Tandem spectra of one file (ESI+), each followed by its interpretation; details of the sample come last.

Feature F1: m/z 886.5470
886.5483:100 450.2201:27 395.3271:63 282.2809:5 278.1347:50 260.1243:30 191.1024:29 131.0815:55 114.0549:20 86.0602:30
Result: Fragments with one fitting formula: 131.0815 C5H11N2O2+, 114.0549 C5H8NO2+, 86.0602 C4H8NO+. RT 758 s.

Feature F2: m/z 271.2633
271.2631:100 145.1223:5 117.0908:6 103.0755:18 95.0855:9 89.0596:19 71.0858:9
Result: C17H35O2+; most likely C17H34O2 as [M+H]+. No structure assigned. Likely class: Fatty Acyls. Estimated probability 0.96. RT 1058 s.
Ranked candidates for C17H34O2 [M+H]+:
  21% FA 17:0, CCCCCCCCCCCCCCCCC(=O)O
  8% Ethyl pentadecanoate, CCCCCCCCCCCCCCC(=O)OCC
  71% not listed
Peak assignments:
  271.2631: C17H35O2+ (precursor)
  145.1223: C8H17O2+
  117.0908: C6H13O2+
  103.0755: C5H11O2+
  95.0855: C7H11+
  71.0858: C5H11+

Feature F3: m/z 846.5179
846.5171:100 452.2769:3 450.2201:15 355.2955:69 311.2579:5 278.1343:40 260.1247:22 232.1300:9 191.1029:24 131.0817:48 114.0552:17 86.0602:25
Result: C39H72N7O13+; most likely C39H71N7O13 as [M+H]+. No structure assigned. Estimated probability 0.78. RT 710 s.
Ranked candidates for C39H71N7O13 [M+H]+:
  11% CCCCCCCCCCCCCCC(=O)NC(CCCN(O)C(C)=O)C(=O)NC(CCCN(O)C(C)=O)C(=O)NC(CO)C(=O)NC(CCCN(O)C(C)=O)C(=O)O (in silico)
  6% CC(=O)N(O)CCCC(NC(=O)C(CO)NC(=O)C(CCCN(O)C(C)=O)NC(=O)C(CCCN(O)C(C)=O)NC(=O)CCCCCCCCCCCC(C)C)C(=O)O (in silico)
  3% CCC(C)CCCCCCCCCCC(=O)NC(CCCN(O)C(C)=O)C(=O)NC(CCCN(O)C(C)=O)C(=O)NC(CO)C(=O)NC(CCCN(O)C(C)=O)C(=O)O (in silico)
  80% not listed
Peak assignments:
  846.5171: C39H72N7O13+ (precursor)
  355.2955: C20H39N2O3+
  311.2579: C19H35O3+
  131.0817: C5H11N2O2+
  114.0552: C5H8NO2+
  86.0602: C4H8NO+

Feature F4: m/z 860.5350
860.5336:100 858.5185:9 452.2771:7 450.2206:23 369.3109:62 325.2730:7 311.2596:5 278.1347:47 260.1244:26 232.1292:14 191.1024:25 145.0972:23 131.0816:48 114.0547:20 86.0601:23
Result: C40H74N7O13+; most likely C40H73N7O13 as [M+H]+. No structure assigned. Estimated probability 0.84. RT 734 s.
Ranked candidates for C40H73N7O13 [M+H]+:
  20% CCCCCCCCCCCCCCCC(=O)NC(CCCN(O)C(C)=O)C(=O)NC(CCCN(O)C(C)=O)C(=O)NC(CO)C(=O)NC(CCCN(O)C(C)=O)C(=O)O (in silico)
  80% not listed
Peak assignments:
  860.5336: C40H74N7O13+ (precursor)
  369.3109: C21H41N2O3+
  311.2596: C19H35O3+
  191.1024: C7H15N2O4+
  145.0972: C6H13N2O2+
  131.0816: C5H11N2O2+
  114.0547: C5H8NO2+
  86.0601: C4H8NO+

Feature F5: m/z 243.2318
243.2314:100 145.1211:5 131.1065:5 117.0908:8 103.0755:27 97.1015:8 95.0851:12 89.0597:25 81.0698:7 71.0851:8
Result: Likely Pentadecanoic acid, CCCCCCCCCCCCCCC(=O)O or a close isomer (C15H30O2, [M+H]+). Likely class: Fatty Acyls. Estimated probability 0.74. RT 961 s.
Ranked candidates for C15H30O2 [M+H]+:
  39% Pentadecanoic acid, CCCCCCCCCCCCCCC(=O)O
  7% Methyl tetradecanoate, CCCCCCCCCCCCCC(=O)OC
  54% not listed
Peak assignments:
  243.2314: C15H31O2+ (precursor)
  131.1065: C7H15O2+
  117.0908: C6H13O2+
  103.0755: C5H11O2+
  97.1015: C7H13+
  95.0851: C7H11+
  81.0698: C6H9+
  71.0851: C5H11+

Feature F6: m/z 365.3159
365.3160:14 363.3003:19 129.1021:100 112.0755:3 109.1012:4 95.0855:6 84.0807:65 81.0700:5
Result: C22H41N2O2+; most likely C22H40N2O2 as [M+H]+. No structure assigned. Estimated probability 0.77. RT 886 s.
Ranked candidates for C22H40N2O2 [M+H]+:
  17% CCCCCCCCCCCCCC=CC(=O)NC1CCCCNC1=O (in silico)
  83% not listed
Peak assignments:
  365.3160: C22H41N2O2+ (precursor)
  129.1021: C6H13N2O+
  109.1012: C8H13+
  95.0855: C7H11+
  84.0807: C5H10N+
  81.0700: C6H9+

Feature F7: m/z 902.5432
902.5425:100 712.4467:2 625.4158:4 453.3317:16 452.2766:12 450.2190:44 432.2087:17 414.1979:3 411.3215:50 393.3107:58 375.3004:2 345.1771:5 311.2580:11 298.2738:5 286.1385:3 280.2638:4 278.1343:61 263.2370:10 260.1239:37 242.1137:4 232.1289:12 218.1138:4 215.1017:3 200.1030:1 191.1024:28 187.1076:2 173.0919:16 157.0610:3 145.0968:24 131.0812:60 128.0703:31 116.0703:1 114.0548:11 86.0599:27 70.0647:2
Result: C42H76N7O14+; most likely C42H75N7O14 as [M+H]+. No structure assigned. Estimated probability 0.71. RT 715 s.
Ranked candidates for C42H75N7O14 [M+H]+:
  11% CCCCCCC=CCCCCCCCC(O)CC(=O)NC(CCCN(O)C(C)=O)C(=O)NC(CCCN(O)C(C)=O)C(=O)NC(CO)C(=O)NC(CCCN(O)C(C)=O)C(=O)O (in silico)
  89% not listed
Peak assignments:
  902.5425: C42H76N7O14+ (precursor)
  393.3107: C23H41N2O3+
  311.2580: C19H35O3+
  298.2738: C18H36NO2+
  280.2638: C18H34NO+
  263.2370: C18H31O+
  232.1289: C9H18N3O4+
  215.1017: C9H15N2O4+
  191.1024: C7H15N2O4+
  173.0919: C7H13N2O3+
  157.0610: C6H9N2O3+
  145.0968: C6H13N2O2+
  131.0812: C5H11N2O2+
  128.0703: C6H10NO2+
  114.0548: C5H8NO2+
  86.0599: C4H8NO+

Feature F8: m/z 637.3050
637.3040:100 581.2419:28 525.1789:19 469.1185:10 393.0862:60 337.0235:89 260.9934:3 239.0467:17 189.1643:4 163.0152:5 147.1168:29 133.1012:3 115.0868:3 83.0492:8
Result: [M+H]+ of C33H50O8P2; best candidate, uncertain: CC(C)(C)c1ccc(OP2(=O)OCC3(CO2)COP(=O)(Oc2ccc(C(C)(C)C)cc2C(C)(C)C)OC3)c(C(C)(C)C)c1. Estimated probability 0.63. RT 1001 s.
Ranked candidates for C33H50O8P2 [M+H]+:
  63% CC(C)(C)c1ccc(OP2(=O)OCC3(CO2)COP(=O)(Oc2ccc(C(C)(C)C)cc2C(C)(C)C)OC3)c(C(C)(C)C)c1
  37% not listed
Peak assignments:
  637.3040: C33H51O8P2+ (precursor)
  581.2419: C29H43O8P2+
  525.1789: C25H35O8P2+
  469.1185: C21H27O8P2+
  393.0862: C15H23O8P2+
  337.0235: C11H15O8P2+
  239.0467: C11H12O4P+
  189.1643: C14H21+
  163.0152: C5H8O4P+
  147.1168: C11H15+
  83.0492: C5H7O+

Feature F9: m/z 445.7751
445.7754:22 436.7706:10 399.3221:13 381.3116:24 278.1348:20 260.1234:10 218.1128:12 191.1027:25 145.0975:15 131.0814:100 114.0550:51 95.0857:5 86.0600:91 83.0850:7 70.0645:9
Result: Fragments with one fitting formula: 131.0814 C5H11N2O2+, 114.0550 C5H8NO2+, 86.0600 C4H8NO+, 83.0850 C6H11+, 70.0645 C4H8N+. RT 728 s.

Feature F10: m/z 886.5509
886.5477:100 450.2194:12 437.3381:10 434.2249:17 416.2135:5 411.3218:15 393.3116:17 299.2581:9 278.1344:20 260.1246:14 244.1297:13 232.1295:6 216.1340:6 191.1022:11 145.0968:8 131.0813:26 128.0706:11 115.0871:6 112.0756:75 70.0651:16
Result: Fragments with one fitting formula: 145.0968 C6H13N2O2+, 131.0813 C5H11N2O2+, 115.0871 C5H11N2O+, 70.0651 C4H8N+. Possible markers: 70.0651 (proline immonium). RT 713 s.

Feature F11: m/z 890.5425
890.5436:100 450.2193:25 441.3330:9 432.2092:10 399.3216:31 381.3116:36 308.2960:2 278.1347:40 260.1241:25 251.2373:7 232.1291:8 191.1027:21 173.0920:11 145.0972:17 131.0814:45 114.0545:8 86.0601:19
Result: Best ion formula, uncertain: C41H76N7O14+. Estimated probability 0.75. RT 735 s.
Peak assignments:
  890.5436: C41H76N7O14+ (precursor)
  381.3116: C22H41N2O3+
  308.2960: C20H38NO+
  251.2373: C17H31O+
  191.1027: C7H15N2O4+
  173.0920: C7H13N2O3+
  145.0972: C6H13N2O2+
  131.0814: C5H11N2O2+
  114.0545: C5H8NO2+
  86.0601: C4H8NO+

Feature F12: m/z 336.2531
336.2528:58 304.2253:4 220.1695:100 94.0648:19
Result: C20H34NO3+; most likely C20H33NO3 as [M+H]+. No structure assigned. Estimated probability 0.71. RT 874 s.
Peak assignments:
  336.2528: C20H34NO3+ (precursor)
  304.2253: C19H30NO2+
  220.1695: C14H22NO+
  94.0648: C6H8N+

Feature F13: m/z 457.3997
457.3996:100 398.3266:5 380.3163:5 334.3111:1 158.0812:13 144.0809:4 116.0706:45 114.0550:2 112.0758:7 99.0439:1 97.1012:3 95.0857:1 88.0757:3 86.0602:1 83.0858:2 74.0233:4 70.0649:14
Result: Mass differences fit C3H9N to 398.3266. Ranked ion formulas (unconfirmed): C26H53N2O4+ (score 0.62, explains 97%). The first would be C26H52N2O4 as [M+H]+. If C26H53N2O4+: fragments: 398.3266 C23H44NO4+, 380.3163 C23H42NO3+, 158.0812 C7H12NO3+, 144.0809 C10H10N+, 116.0706 C5H10NO2+, 114.0550 C5H8NO2+, 112.0758 C6H10NO+, 97.1012 C7H13+, 88.0757 C4H10NO+, 83.0858 C6H11+, 74.0233 C2H4NO2+, 70.0649 C4H8N+. RT 773 s.

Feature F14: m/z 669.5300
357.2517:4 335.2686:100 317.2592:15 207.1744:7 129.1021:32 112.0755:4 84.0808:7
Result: Best ion formula, uncertain: C40H69N4O4+. Likely class: Carboxylic acids and derivatives. Estimated probability 0.74. RT 782 s.
Peak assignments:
  335.2686: C20H35N2O2+
  317.2592: C20H33N2O+
  207.1744: C14H23O+
  129.1021: C6H13N2O+
  84.0808: C5H10N+

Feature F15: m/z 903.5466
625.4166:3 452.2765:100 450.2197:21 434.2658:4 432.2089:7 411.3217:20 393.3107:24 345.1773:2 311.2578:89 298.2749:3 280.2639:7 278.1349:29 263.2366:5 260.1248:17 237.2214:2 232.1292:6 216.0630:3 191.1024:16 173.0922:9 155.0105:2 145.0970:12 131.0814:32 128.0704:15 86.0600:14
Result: Probably LPE 16:1, C21H42NO7P, as [2M+H]+. Another ion of the same compound would help confirm this. Estimated probability 0.75. RT 713 s.
Peak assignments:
  452.2765: C21H43NO7P+
  434.2658: C21H41NO6P+
  311.2578: C19H35O3+
  280.2639: C18H34NO+
  263.2366: C18H31O+
  260.1248: C8H23NO6P+
  191.1024: C7H15N2O4+
  173.0922: C7H13N2O3+
  145.0970: C6H13N2O2+
  131.0814: C5H11N2O2+
  128.0704: C6H10NO2+
  86.0600: C4H8NO+

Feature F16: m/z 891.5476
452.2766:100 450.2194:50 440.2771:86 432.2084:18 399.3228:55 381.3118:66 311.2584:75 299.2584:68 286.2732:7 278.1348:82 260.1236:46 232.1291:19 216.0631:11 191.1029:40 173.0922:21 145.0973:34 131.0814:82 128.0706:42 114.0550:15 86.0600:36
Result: Best ion formula, uncertain: C41H76N7O14+. What was isolated is the M+1 isotope of that ion. Estimated probability 0.64. RT 723 s.

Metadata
Organism or sample type: Vibrio
MS platform: impact II
Study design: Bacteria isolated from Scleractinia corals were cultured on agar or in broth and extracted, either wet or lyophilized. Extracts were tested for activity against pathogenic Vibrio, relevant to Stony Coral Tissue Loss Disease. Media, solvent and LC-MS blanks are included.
Medium: agar
Extract: Wet
Strain: Ofav2-48
Data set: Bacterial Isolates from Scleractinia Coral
